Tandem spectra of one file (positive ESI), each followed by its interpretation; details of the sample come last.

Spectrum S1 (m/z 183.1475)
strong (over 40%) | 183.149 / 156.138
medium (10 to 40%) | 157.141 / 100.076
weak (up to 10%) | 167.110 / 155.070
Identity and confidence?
Likely formula C10H18N2O ([M+H]+, ion C10H19N2O+). A better scan would help confirm this. tR 3.2 min.
Annotated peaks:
- 100.076 C5H10NO+ (C5H9N lost)
- 156.138 C9H18NO+ (HCN lost)
- 183.149 C10H19N2O+ (precursor)

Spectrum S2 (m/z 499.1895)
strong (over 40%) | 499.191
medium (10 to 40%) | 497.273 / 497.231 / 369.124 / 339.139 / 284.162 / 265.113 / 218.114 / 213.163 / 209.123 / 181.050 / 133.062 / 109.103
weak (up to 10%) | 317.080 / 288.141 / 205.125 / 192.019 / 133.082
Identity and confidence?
Ion formula probably C25H32NaO9+. This ion alone may not settle the call. tR 3.2 min.

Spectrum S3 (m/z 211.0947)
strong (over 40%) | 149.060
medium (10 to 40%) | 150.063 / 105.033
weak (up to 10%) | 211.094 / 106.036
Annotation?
[M+H]+ of C11H14O4, probably 2-(2-Hydroxyethoxy)ethyl benzoate, O=C(OCCOCCO)c1ccccc1. tR 3.3 min.
Annotated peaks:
- 105.033 C7H5O+ benzoyl
- 149.060 C9H9O2+ (piece *CCOC(=O)c1ccccc1)
Structure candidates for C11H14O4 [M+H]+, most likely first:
- 76% 2-(2-Hydroxyethoxy)ethyl benzoate, O=C(OCCOCCO)c1ccccc1
- 24% not listed

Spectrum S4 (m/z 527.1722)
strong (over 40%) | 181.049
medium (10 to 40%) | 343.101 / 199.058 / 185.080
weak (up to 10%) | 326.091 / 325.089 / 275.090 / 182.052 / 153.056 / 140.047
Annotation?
Tentatively COc1cc(C(=O)OCC2OC(Oc3cc(OC)c(OC)c(OC)c3)C(O)C(O)C2O)cc(OC)c1O or a related isomer (C24H30O13, [M+H]+). tR 3.3 min.
Annotated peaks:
- 153.056 C8H9O3+
- 181.049 C9H9O4+
- 185.080 C9H13O4+
- 199.058 C9H11O5+
- 325.089 C15H17O8+
- 343.101 C15H19O9+ (C9H12O4 lost)
Structure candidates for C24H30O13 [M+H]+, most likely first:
- 12% COc1cc(C(=O)OCC2OC(Oc3cc(OC)c(OC)c(OC)c3)C(O)C(O)C2O)cc(OC)c1O
- 4% COc1cc(OC)c(OC2OC(COC(=O)c3cc(OC)c(O)c(OC)c3)C(O)C(O)C2O)c(OC)c1 (in silico)
- 84% not listed

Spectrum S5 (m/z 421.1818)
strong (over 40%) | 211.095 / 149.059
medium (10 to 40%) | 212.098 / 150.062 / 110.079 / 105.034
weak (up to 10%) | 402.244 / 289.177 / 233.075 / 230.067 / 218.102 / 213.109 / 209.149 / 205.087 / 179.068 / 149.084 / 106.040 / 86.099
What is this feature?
[2M+H]+ of C11H14O4; best candidate, uncertain: 2-(2-Hydroxyethoxy)ethyl benzoate, O=C(OCCOCCO)c1ccccc1. This ion alone may not settle the call. tR 3.3 min.
Annotated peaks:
- 105.034 C7H5O+
- 149.059 C9H9O2+
- 205.087 C12H13O3+
- 211.095 C11H15O4+
- 289.177 C18H25O3+ (C4H4O5 lost)

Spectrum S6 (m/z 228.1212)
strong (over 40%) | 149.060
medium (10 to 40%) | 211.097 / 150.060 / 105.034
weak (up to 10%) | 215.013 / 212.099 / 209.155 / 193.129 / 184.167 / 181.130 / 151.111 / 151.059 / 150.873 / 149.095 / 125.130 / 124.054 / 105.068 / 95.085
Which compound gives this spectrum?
[M+NH4]+ of C11H14O4, probably 2-(2-Hydroxyethoxy)ethyl benzoate, O=C(OCCOCCO)c1ccccc1. Likely class: Benzene and substituted derivatives. tR 3.3 min.
Annotated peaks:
- 95.085 C7H11+ (C4H7NO4 lost)
- 105.034 C7H5O+ benzoyl
- 149.060 C9H9O2+ (piece *CCOC(=O)c1ccccc1)
- 149.095 C10H13O+ (CH5NO3 lost)
- 151.111 C10H15O+ (CH3NO3 lost)
- 211.097 C11H15O4+ (NH3 lost)
Structure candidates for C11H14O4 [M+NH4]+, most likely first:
- 71% 2-(2-Hydroxyethoxy)ethyl benzoate, O=C(OCCOCCO)c1ccccc1
- 29% not listed

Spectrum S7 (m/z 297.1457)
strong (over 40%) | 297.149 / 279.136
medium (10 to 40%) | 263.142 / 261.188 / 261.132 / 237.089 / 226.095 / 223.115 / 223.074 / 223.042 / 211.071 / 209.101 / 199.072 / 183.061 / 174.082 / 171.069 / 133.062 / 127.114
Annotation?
Composition C19H21O3+; not identified further. A better scan would help confirm this. Much of the strong signal is not assigned to this ion. tR 3.3 min.

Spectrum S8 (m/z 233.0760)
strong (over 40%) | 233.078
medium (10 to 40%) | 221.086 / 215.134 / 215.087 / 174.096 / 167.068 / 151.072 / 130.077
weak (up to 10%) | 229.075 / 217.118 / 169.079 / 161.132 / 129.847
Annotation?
Ion formula probably C11H14NaO4+. This ion alone may not settle the call. tR 3.3 min.

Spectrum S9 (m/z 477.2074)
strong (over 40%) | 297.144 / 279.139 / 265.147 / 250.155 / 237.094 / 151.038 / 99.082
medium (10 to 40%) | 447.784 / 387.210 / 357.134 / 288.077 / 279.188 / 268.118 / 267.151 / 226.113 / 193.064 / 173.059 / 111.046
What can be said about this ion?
Precursor loses C6H12O6 to 297.144. Small ions: 111.046 C6H7O2+. tR 3.3 min.

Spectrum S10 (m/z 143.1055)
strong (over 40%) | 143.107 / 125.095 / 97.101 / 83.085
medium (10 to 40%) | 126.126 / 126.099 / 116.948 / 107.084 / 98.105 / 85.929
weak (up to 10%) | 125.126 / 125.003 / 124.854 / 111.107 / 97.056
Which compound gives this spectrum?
Likely formula C8H14O2 ([M+H]+, ion C8H15O2+). A better scan would help confirm this. tR 3.3 min.
Annotated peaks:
- 83.085 C6H11+ (C2H4O2 lost)
- 97.101 C7H13+ (CH2O2 lost)
- 107.084 C8H11+ (2 H2O lost)
- 125.095 C8H13O+ (H2O lost)
- 143.107 C8H15O2+ (precursor)
Structure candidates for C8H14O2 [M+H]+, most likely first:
- 9% gamma-Octanolactone, CCCCC1CCC(=O)O1
- 4% CCCC1CCCC(=O)O1
- 87% not listed

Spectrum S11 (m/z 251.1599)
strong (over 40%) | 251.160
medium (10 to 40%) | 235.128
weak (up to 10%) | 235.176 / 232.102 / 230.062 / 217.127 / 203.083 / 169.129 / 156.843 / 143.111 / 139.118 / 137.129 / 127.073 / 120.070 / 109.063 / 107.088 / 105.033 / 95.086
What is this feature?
Small ions: 95.086 C7H11+. tR 3.4 min.

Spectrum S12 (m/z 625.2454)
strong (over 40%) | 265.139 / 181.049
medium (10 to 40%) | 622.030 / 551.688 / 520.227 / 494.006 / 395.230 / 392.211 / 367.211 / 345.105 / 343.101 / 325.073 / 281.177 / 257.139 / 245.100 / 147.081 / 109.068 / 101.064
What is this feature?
Ion formula probably C30H41O14+. A better scan would help confirm this. tR 3.4 min.
Annotated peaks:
- 147.081 C10H11O+
- 181.049 C9H9O4+
- 245.100 C11H17O6+
- 257.139 C13H21O5+
- 281.177 C16H25O4+
- 325.073 C18H13O6+
- 343.101 C15H19O9+
- 345.105 C11H21O12+
- 367.211 C20H31O6+
- 395.230 C18H35O9+
Structure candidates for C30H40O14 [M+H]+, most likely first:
- 21% COc1cc(C(=O)OCC2OC(OC3CC4(C)COC(C)(C3)C4(O)C=CC(C)=CC(=O)O)C(O)C(O)C2O)cc(OC)c1O
- 79% not listed

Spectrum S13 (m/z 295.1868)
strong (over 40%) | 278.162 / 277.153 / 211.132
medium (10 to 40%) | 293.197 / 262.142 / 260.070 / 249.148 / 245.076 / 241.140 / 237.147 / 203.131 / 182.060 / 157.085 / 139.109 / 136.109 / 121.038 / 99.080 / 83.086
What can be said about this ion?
Ion formula probably C17H27O4+. A better scan would help confirm this. Much of the strong signal is not assigned to this ion. tR 3.4 min.

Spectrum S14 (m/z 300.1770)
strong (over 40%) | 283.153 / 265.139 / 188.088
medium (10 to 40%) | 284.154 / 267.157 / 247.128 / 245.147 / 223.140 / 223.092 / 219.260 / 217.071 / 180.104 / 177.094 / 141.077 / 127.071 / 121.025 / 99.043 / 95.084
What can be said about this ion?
Ion formula probably C15H26NO5+. A better scan would help confirm this. Much of the strong signal is not assigned to this ion. tR 3.4 min.

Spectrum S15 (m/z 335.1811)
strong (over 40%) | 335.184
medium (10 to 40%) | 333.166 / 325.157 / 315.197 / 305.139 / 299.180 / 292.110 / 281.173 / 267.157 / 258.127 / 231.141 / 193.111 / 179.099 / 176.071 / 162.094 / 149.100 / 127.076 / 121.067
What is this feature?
Ion formula probably C17H28NaO5+. This ion alone may not settle the call. tR 3.4 min.

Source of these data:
Species: Homo sapiens
Instrument: maXis
Time: Week 3
Clinical group: healthy
Method: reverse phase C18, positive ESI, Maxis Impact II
Material: skin swab, lower back
Project: Lululemon clothes study
Tags: clothes, beauty
Accession: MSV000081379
